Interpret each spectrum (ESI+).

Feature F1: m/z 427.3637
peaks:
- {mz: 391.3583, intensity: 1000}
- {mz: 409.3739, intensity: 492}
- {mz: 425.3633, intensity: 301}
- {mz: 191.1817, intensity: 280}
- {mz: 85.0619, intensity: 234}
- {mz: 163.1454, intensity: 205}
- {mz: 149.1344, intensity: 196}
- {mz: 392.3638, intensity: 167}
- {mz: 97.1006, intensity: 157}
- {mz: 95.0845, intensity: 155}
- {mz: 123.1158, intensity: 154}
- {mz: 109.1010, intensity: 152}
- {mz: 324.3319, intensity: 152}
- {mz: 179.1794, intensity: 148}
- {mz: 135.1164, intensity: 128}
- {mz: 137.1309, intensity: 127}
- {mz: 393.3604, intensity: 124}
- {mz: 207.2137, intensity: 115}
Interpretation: Small ions: 97.1006 C7H13+. Retention time: 809 s.

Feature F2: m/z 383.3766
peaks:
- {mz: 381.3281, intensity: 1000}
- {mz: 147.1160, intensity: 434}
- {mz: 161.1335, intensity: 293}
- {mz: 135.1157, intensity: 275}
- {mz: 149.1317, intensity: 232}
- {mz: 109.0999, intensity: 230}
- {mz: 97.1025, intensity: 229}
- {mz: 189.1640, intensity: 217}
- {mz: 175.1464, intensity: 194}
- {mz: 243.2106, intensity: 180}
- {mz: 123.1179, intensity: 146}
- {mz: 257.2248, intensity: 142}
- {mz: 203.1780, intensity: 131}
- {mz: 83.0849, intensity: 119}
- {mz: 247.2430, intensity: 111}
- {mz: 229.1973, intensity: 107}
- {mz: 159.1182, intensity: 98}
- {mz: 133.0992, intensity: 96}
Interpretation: Small ions: 97.1025 C7H13+, 83.0849 C6H11+. Retention time: 694 s.

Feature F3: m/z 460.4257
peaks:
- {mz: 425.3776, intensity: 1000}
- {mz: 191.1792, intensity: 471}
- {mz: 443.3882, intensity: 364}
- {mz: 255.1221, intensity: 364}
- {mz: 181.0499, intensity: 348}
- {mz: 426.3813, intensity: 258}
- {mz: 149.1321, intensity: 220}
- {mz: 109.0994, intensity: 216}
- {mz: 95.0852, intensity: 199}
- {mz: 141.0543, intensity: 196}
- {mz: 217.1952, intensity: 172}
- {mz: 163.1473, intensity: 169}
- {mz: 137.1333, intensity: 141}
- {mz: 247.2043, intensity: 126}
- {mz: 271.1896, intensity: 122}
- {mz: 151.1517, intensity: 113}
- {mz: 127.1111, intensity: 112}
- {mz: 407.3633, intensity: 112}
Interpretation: Candidate ion formulas, none certain: C29H54N3O+ (78% of fragment height). Retention time: 750 s.

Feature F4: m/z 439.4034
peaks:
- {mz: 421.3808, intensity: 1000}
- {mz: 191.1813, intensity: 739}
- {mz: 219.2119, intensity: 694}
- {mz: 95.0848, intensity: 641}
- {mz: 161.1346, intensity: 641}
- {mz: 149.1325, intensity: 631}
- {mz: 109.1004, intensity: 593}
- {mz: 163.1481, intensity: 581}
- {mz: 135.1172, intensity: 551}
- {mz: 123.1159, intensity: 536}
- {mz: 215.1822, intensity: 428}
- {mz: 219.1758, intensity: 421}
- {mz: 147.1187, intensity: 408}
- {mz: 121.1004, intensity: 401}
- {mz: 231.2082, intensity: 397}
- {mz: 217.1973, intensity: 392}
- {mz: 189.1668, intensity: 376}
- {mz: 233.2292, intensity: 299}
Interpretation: Unknown. Retention time: 865 s.

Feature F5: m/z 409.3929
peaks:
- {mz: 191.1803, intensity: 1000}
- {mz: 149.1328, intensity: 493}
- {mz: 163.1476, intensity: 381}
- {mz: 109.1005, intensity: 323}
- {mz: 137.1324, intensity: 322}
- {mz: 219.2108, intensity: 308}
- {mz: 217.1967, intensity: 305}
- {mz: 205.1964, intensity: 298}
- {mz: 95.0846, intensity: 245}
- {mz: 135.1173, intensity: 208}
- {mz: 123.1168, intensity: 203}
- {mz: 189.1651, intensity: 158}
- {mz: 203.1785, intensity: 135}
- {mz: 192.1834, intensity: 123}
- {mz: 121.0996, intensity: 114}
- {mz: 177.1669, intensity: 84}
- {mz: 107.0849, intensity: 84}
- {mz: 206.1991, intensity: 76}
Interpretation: No confident match or formula. Retention time: 712 s.

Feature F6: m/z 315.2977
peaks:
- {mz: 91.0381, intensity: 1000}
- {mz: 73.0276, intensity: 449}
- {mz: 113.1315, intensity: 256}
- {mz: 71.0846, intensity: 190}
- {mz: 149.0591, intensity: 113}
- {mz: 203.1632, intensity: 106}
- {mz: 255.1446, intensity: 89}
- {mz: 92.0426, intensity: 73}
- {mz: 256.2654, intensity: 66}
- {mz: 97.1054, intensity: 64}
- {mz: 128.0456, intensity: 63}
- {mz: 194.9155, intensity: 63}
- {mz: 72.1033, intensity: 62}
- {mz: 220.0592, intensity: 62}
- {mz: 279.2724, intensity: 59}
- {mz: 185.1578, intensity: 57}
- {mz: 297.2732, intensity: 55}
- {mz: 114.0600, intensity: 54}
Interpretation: Small ions: 113.1315 C8H17+, 91.0381 C3H7O3+, 73.0276 C3H5O2+, 71.0846 C5H11+. Retention time: 783 s.

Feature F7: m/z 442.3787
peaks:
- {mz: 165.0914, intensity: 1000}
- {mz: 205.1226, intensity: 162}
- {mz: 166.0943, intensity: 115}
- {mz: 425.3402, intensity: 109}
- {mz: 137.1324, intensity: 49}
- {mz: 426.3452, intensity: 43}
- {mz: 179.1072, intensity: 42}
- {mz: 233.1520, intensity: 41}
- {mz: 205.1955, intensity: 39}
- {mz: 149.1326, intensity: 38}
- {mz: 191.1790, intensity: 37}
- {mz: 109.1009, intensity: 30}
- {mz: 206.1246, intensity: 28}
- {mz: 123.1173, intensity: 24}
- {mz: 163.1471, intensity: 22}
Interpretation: Tentative composition C30H49O2+. The selected precursor is its M+1 isotope peak. Retention time: 878 s.

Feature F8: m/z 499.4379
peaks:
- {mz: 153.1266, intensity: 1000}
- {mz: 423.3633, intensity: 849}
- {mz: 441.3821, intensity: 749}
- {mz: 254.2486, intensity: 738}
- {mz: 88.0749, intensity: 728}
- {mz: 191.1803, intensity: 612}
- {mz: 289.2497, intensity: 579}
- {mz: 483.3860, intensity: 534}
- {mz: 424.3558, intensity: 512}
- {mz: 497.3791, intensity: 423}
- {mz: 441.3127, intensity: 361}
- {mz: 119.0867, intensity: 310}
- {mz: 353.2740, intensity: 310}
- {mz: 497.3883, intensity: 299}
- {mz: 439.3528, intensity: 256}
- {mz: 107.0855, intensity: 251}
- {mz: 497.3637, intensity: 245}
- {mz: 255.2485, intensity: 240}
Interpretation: Small ions: 88.0749 C4H10NO+. Retention time: 828 s.

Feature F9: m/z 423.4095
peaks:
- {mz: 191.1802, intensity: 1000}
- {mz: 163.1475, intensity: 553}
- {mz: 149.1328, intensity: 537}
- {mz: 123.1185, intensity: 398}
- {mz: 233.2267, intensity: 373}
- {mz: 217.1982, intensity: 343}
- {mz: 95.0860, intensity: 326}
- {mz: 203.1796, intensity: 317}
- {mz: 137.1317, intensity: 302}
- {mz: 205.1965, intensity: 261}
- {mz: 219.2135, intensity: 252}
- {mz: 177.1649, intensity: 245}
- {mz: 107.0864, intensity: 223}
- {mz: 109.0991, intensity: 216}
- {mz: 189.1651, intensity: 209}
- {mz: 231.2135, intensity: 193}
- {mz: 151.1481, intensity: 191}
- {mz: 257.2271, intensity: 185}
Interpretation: Small ions: 107.0864 C8H11+, 95.0860 C7H11+. Retention time: 732 s.

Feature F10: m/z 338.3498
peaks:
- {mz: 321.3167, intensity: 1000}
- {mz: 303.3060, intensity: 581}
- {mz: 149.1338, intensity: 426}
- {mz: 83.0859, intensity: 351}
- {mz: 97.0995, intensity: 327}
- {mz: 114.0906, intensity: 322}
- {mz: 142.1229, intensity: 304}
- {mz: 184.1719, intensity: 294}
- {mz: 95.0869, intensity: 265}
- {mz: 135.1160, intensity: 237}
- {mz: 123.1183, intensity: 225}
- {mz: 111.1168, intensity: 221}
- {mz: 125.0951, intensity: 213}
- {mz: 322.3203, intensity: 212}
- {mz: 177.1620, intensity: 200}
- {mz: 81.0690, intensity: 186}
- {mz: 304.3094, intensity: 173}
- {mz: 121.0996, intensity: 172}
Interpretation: Small ions: 111.1168 C8H15+, 97.0995 C7H13+, 95.0869 C7H11+, 83.0859 C6H11+. Retention time: 766 s.

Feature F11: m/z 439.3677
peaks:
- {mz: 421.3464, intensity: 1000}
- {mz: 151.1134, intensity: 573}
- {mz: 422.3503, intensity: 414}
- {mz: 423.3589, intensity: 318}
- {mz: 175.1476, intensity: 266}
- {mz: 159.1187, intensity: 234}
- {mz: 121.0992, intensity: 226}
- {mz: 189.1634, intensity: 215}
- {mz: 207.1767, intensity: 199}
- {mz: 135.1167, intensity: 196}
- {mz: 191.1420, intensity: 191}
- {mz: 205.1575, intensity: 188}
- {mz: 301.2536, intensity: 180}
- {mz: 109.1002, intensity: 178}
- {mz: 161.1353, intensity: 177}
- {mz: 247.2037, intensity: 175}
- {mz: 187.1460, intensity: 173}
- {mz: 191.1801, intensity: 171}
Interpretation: Unknown. Retention time: 761 s.

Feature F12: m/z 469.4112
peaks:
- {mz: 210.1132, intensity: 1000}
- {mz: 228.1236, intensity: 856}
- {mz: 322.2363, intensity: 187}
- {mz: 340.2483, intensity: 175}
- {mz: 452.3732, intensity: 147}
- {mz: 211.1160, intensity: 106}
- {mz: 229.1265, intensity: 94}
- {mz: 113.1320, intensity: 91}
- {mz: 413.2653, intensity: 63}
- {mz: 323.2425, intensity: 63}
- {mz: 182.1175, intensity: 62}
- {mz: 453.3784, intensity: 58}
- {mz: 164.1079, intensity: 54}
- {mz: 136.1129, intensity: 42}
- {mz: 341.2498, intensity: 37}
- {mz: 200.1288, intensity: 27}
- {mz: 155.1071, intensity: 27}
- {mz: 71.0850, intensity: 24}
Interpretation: Small ions: 113.1320 C8H17+. Candidate ion formulas, none certain: C26H53N4O3+ (81% of fragment height). Retention time: 804 s.

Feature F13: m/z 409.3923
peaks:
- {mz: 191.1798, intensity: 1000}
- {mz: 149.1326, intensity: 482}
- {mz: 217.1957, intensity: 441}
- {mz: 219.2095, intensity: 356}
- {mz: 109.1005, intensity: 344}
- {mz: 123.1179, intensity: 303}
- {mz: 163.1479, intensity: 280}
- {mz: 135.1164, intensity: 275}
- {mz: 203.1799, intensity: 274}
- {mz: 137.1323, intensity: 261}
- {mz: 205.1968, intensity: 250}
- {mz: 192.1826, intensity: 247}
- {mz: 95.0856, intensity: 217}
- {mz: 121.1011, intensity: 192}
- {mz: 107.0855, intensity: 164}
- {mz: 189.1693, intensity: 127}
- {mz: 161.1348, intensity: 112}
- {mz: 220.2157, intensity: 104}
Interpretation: No confident match or formula. Retention time: 637 s.

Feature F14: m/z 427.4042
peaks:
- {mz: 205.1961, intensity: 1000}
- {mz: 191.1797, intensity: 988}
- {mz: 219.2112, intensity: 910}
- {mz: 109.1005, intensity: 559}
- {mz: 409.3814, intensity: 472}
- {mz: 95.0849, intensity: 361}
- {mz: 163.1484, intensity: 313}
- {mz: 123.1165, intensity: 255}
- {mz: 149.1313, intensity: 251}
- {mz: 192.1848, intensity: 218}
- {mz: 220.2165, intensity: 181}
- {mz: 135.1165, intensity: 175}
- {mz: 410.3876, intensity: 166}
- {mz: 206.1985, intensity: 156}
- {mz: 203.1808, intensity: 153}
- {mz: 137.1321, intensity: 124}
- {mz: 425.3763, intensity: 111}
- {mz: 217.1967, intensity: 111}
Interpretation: Candidate ion formulas, none certain: C29H51N2+ (80% of fragment height). Retention time: 733 s.

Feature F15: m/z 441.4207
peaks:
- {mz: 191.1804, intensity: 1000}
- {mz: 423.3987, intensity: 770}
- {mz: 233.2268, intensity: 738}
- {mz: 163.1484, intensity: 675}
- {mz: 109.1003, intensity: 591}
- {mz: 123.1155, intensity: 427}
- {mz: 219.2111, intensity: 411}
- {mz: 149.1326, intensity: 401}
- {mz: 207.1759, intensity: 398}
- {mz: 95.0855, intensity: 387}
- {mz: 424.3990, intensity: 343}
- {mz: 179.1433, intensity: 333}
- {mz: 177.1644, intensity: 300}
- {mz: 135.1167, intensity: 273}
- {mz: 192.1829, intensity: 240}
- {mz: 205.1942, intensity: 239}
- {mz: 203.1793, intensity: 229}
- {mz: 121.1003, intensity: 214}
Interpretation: Unknown. Retention time: 729 s.

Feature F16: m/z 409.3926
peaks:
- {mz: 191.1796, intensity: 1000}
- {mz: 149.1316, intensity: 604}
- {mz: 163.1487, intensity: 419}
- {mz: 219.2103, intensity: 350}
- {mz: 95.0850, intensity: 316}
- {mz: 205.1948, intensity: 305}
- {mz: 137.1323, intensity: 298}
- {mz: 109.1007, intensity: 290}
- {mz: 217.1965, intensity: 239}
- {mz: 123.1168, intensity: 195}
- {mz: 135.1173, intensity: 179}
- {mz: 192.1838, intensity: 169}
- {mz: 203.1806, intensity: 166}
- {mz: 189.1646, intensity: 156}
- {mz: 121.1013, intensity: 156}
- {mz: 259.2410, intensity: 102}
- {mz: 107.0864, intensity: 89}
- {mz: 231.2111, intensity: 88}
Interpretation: Small ions: 107.0864 C8H11+. Retention time: 679 s.

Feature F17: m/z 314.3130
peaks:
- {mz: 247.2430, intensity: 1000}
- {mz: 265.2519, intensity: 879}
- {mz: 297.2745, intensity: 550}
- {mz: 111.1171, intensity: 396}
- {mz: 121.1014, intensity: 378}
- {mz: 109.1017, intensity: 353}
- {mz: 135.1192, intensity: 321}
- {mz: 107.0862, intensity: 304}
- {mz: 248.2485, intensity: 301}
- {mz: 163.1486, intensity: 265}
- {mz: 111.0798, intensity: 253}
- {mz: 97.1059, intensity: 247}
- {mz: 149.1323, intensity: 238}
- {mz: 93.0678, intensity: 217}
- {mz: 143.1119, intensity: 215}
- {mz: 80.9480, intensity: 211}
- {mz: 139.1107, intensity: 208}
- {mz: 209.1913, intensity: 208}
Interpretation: Small ions: 111.1171 C8H15+, 109.1017 C8H13+, 107.0862 C8H11+. Retention time: 839 s.

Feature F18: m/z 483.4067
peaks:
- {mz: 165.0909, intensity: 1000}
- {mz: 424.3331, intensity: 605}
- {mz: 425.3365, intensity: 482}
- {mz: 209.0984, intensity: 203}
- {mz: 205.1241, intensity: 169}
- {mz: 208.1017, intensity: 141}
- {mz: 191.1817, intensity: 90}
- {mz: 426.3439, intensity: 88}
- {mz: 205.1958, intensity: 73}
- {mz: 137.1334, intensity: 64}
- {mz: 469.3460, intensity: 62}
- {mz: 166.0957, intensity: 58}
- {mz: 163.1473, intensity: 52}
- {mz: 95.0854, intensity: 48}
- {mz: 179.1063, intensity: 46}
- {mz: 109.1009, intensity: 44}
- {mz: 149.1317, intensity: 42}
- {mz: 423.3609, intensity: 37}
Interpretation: Precursor loses C3H9N to 424.3331. Retention time: 881 s.

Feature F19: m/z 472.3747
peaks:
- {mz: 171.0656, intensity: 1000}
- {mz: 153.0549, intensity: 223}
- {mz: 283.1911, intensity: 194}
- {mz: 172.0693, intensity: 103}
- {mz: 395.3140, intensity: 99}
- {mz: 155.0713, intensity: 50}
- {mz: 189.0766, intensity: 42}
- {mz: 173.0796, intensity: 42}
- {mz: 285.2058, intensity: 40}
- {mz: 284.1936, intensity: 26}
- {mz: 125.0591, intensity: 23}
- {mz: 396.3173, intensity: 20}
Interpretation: Tentative composition C30H50NO3+. This scan alone may not settle the call. Retention time: 794 s.
Peak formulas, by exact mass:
- 153.0549 C8H9O3+
- 155.0713 C8H11O3+

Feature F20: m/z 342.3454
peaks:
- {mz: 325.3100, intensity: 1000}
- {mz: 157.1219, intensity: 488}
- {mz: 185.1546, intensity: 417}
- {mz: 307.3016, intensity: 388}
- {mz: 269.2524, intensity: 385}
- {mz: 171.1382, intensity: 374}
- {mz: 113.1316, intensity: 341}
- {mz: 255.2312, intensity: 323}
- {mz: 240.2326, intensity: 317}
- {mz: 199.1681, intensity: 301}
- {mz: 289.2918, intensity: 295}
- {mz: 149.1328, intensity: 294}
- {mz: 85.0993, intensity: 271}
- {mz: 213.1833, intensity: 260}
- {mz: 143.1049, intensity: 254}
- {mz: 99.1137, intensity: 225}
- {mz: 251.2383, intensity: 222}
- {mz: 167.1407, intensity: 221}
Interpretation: Small ions: 113.1316 C8H17+, 85.0993 C6H13+. Retention time: 787 s.

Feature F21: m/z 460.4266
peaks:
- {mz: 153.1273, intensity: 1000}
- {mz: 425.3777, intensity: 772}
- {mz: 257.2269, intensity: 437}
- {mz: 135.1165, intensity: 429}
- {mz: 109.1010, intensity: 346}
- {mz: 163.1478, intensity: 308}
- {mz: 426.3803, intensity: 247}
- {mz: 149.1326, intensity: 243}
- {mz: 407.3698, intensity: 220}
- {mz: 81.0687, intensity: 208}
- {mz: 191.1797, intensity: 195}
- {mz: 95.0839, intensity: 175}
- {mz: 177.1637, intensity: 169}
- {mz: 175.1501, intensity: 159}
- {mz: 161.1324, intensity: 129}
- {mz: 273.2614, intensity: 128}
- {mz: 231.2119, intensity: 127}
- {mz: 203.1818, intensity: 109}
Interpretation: Candidate ion formulas, none certain: C29H54N3O+ (84% of fragment height). Retention time: 790 s.

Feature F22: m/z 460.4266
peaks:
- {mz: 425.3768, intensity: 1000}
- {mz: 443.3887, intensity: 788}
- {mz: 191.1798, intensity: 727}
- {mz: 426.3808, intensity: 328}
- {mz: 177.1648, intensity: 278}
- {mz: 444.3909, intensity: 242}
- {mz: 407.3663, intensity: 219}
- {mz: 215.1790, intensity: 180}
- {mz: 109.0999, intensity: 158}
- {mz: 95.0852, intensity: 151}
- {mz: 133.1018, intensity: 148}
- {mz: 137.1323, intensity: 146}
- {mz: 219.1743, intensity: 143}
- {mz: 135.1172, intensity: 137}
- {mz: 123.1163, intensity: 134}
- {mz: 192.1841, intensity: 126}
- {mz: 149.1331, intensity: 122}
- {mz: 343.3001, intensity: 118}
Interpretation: Candidate ion formulas, none certain: C29H54N3O+ (91% of fragment height). Retention time: 870 s.

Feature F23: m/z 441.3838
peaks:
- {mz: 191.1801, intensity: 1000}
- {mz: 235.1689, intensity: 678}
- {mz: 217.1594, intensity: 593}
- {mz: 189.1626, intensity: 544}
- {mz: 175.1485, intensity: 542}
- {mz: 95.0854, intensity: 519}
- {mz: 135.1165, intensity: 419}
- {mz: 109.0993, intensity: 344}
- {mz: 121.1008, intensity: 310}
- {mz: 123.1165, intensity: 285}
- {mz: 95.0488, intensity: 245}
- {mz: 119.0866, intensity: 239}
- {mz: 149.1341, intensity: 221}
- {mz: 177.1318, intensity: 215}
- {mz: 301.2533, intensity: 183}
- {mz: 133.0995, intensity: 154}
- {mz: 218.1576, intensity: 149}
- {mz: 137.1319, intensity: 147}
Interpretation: Unassigned. Retention time: 841 s.

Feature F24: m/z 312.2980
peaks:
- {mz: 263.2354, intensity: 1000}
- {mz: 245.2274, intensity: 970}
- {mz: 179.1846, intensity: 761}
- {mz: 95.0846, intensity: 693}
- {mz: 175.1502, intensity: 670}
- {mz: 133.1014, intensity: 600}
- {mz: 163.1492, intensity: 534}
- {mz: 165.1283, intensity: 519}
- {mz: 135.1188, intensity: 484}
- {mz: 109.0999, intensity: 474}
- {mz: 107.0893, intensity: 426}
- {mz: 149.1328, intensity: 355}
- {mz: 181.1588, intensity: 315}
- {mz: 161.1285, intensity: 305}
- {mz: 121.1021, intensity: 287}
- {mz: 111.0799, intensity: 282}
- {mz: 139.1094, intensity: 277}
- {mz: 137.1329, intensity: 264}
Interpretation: No confident match or formula. Retention time: 749 s.

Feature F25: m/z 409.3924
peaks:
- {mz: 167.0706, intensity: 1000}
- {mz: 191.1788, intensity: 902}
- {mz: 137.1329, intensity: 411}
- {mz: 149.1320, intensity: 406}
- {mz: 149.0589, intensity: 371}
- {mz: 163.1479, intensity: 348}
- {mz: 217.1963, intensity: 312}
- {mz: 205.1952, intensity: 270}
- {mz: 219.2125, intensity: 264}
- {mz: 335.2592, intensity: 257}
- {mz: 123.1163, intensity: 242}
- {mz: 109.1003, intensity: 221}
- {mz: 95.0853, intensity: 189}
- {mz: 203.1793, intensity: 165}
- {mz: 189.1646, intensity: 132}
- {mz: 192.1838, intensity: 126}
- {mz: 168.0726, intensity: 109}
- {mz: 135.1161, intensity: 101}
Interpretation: No annotation. Retention time: 784 s.

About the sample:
Organism: Euphorbia globosa
Mass spectrometer: Maxis II q-TOF
Preparation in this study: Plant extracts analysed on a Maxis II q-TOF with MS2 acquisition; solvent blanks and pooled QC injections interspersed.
Data set: Various plant parts
